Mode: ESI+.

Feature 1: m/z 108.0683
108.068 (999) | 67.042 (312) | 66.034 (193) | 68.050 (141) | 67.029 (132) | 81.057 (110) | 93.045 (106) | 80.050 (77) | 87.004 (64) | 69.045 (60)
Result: Neutral losses: HCN to 81.057. Small ions: 93.045 C5H5N2+, 80.050 C5H6N+, 69.045 C3H5N2+, 68.050 C4H6N+, 67.029 C3H3N2+, 66.034 C4H4N+. RT = 7.7 min

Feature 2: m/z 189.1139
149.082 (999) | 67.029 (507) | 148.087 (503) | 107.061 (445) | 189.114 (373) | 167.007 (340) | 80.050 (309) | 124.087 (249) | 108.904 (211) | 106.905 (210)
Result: Best ion formula, uncertain: C10H13N4+. Estimated probability 0.69. RT = 7.7 min.
Peak assignments: 67.029 = C3H3N2+ | 80.050 = C5H6N+ | 107.061 = C6H7N2+ | 124.087 = C6H10N3+ | 148.087 = C8H10N3+ | 149.082 = C7H9N4+ | 189.114 = C10H13N4+ precursor

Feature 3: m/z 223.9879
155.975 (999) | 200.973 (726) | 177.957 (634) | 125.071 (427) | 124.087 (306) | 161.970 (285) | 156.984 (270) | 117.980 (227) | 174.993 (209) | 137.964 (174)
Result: Likely inorganic or metal-containing ion. Estimated probability 0.80. RT = 7.7 min

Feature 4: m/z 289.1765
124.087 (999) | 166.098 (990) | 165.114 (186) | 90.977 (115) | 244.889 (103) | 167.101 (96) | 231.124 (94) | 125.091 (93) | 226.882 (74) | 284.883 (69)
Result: Likely formula C14H20N6O ([M+H]+, ion C14H21N6O+). This scan alone may not settle the call. Estimated probability 0.87. RT = 7.8 min.
Peak assignments: 124.087 = C6H10N3+ | 165.114 = C8H13N4+ | 166.098 = C8H12N3O+ | 231.124 = C12H15N4O+

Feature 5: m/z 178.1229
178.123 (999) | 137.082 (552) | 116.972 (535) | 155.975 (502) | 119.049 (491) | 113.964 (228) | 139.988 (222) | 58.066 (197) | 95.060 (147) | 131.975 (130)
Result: Best ion formula, uncertain: C11H16NO+. RT = 7.8 min

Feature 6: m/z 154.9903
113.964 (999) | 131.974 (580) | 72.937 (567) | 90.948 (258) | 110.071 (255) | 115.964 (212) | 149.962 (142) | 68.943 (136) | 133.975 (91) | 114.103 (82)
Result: Likely inorganic or metal-containing ion. Estimated probability 0.80. RT = 7.8 min

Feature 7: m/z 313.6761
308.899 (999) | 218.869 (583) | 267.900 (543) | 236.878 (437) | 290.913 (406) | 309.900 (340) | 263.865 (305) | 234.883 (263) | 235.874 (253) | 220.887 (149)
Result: Likely inorganic or metal-containing ion. Estimated probability 0.80. RT = 7.8 min

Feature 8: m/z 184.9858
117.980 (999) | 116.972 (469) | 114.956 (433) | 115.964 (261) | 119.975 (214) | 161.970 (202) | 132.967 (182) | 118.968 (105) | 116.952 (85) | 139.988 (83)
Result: Likely inorganic or metal-containing ion. Estimated probability 0.80. RT = 7.8 min

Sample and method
Organism: Mus musculus
Acquired on: Q-Exactive
Preparation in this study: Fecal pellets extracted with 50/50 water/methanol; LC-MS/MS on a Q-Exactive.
Treatment: room air control
Medium: high-fat diet
Genotype: LDLR knockout
Time: collection 3
Setting: On counter
Latitude and longitude as deposited: 32.84 N, 117.26 W
Material: feces
Dose: 4 weeks
Cage: 11
Extract: 50/50 water/methanol
Study: Mouse Fecal Metabolites
